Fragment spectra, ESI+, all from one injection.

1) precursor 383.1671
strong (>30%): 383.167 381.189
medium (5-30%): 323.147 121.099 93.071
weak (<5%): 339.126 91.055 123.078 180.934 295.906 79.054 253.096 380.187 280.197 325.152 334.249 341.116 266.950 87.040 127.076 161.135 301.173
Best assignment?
Tentative composition C17H28NaO8+. tR 276 s.

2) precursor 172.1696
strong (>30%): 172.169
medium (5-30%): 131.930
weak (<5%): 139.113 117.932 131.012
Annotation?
Ion formula C10H22NO+; adduct and structure open. tR 276 s.

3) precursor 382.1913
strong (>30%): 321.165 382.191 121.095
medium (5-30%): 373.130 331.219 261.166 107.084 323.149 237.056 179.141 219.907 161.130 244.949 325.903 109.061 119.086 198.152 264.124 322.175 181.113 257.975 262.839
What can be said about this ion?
Tentative composition C22H25FN3O2+. A better scan would help confirm this. tR 278 s.

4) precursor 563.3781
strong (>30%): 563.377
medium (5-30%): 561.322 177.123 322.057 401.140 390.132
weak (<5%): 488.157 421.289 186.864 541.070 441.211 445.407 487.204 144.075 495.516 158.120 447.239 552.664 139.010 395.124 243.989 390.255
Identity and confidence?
Tentative composition C27H56NaO10+. This ion alone may not settle the call. tR 278 s.

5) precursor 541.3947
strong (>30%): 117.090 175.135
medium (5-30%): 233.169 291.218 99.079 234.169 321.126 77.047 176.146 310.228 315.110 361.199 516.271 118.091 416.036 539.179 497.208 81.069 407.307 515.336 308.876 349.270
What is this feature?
[M+H]+ of C27H56O10, probably PPG (9), CC(O)COC(C)COC(C)COC(C)COC(C)COC(C)COC(C)COC(C)COC(C)CO. Likely class: Organooxygen compounds. (p = 0.83). tR 280 s.
Ranked candidates for C27H56O10 [M+H]+: PPG (9), CC(O)COC(C)COC(C)COC(C)COC(C)COC(C)COC(C)COC(C)COC(C)CO: 0.83 | something else: 0.17
Peaks: m/z 81.069 C6H9+ | m/z 117.090 C6H13O2+

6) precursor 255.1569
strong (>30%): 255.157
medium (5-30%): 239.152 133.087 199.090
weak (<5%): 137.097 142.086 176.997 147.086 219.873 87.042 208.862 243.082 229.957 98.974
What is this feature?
Tentative composition C12H24NaO4+. A better scan would help confirm this. tR 282 s.

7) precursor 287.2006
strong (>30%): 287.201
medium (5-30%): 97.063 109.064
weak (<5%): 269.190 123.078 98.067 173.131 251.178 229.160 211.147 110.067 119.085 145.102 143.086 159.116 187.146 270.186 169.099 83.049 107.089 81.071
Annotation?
[M+H]+ of C19H26O2; best candidate, uncertain: 4-Androstene-3,17-dione, CC12CCC3C(CCC4=CC(=O)CCC43C)C1CCC2=O. tR 284 s.

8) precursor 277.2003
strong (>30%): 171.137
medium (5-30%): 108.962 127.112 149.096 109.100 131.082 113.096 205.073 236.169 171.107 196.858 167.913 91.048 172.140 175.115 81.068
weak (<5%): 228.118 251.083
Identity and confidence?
C14H29O5+; most likely C14H28O5 as [M+H]+. No structure assigned. (p = 0.72). tR 287 s.
Ranked candidates for C14H28O5 [M+H]+: 2-[2-(2-hydroxyethoxy)ethoxy]ethyl octanoate, CCCCCCCC(=O)OCCOCCOCCO: 0.30 | 2-[2-(2-hydroxyethoxy)ethoxy]ethyl 6-methylheptanoate, CC(C)CCCCC(=O)OCCOCCOCCO: 0.13 | [2-(1-ethoxyethoxy)-6-hydroxyoctan-4-yl] acetate, CCOC(C)OC(C)CC(CC(O)CC)OC(C)=O: 0.05 | 2-[2-(2-hydroxyethoxy)ethoxy]ethyl 2-ethylhexanoate, CCCCC(CC)C(=O)OCCOCCOCCO: 0.04 | something else: 0.48
Peaks: m/z 109.100 C8H13+ | m/z 113.096 C7H13O+ | m/z 127.112 C8H15O+ | m/z 149.096 C10H13O+ | m/z 171.137 C10H19O2+

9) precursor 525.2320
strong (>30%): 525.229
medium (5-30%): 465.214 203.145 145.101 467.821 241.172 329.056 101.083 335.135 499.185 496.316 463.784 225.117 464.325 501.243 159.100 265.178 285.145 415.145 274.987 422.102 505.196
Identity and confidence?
Tentative composition C24H38NaO11+. A better scan would help confirm this. tR 287 s.

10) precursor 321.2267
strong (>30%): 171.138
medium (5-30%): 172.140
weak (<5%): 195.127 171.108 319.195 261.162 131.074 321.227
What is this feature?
[M+H]+ of C16H32O6, probably 2-[2-[2-(2-hydroxyethoxy)ethoxy]ethoxy]ethyl octanoate, CCCCCCCC(=O)OCCOCCOCCOCCO. Likely class: Fatty Acyls. A better scan would help confirm this. (p = 0.74). tR 289 s.
Ranked candidates for C16H32O6 [M+H]+: 2-[2-[2-(2-hydroxyethoxy)ethoxy]ethoxy]ethyl octanoate, CCCCCCCC(=O)OCCOCCOCCOCCO: 0.74 | something else: 0.26
Peaks: m/z 171.138 C10H19O2+ | m/z 321.227 precursor

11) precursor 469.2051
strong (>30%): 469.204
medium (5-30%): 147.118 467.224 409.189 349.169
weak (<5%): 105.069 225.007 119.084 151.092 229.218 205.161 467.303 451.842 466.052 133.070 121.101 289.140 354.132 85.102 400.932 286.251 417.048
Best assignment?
Tentative composition C21H34NaO10+. A better scan would help confirm this. tR 291 s.

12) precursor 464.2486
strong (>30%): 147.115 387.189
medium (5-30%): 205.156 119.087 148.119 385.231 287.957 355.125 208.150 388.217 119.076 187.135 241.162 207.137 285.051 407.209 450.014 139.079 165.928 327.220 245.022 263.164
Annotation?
Tentative composition C21H38NO10+. A better scan would help confirm this. tR 291 s.

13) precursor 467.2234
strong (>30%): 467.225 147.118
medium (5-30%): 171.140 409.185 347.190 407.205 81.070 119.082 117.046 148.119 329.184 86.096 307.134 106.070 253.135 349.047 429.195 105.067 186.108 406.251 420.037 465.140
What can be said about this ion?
By mass alone: 86.096 C5H12N+, 81.070 C6H9+. tR 292 s.

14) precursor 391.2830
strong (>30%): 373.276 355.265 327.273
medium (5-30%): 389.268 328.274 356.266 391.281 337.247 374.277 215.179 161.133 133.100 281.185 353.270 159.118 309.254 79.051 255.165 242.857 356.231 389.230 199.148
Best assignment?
Ion formula C24H39O4+; adduct and structure open. A better scan would help confirm this. tR 293 s.

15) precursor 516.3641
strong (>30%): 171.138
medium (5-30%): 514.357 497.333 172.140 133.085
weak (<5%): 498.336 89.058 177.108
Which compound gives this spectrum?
Ranked ion formulas (unconfirmed): C26H50N3O7+, score 0.11. tR 296 s.

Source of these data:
Species: Homo sapiens
Instrument: maXis
Study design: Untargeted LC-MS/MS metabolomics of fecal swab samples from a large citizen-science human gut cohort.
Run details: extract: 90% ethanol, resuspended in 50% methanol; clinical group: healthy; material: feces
Data set: AmericanGut3K dataset
Keywords: Fecal
MassIVE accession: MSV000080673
